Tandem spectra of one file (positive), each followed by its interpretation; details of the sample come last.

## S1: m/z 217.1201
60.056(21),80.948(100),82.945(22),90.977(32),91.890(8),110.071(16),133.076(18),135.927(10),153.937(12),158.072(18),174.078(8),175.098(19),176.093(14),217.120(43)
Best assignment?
Ion formula probably C10H13N6+. A better scan would help confirm this. RT = 8.2 min

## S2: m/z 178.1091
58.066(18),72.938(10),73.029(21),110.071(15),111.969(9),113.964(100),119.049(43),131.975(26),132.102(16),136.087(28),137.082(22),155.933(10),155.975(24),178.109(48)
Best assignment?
Ion formula probably C8H12N5+. Much of the strong signal is not assigned to this ion. RT = 8.3 min

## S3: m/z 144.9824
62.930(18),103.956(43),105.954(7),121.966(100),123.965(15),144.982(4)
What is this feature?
Reads as inorganic or metal-containing ion. Confidence 0.80. RT = 8.1 min

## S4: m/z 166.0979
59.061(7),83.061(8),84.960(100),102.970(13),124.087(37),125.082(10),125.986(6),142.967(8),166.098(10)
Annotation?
Ion formula probably C8H12N3O+. Much of the strong signal is not assigned to this ion. RT = 8.3 min

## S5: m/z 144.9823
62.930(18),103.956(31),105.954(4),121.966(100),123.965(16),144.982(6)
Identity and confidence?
Reads as inorganic or metal-containing ion. Confidence 0.80. RT = 8.0 min

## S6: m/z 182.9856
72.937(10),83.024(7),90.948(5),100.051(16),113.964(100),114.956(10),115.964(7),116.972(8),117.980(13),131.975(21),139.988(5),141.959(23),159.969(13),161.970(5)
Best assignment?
Reads as inorganic or metal-containing ion. Confidence 0.80. RT = 8.1 min

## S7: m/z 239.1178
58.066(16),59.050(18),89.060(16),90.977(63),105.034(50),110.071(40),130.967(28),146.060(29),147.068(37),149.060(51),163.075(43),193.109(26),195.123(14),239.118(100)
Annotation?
Ion formula probably C15H15N2O+. A better scan would help confirm this. RT = 8.3 min

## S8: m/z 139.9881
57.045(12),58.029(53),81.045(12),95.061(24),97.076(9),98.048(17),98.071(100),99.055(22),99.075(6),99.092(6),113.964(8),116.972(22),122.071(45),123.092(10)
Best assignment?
Reads as inorganic or metal-containing ion. A better scan would help confirm this. Confidence 0.78. RT = 8.0 min

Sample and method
Sample origin: Mus musculus
Mass spectrometer: Q Exactive
Method: C18 positive mode DDA Q Exactive
Material: feces
Data set: Maternal Infant Mouse Antibiotics
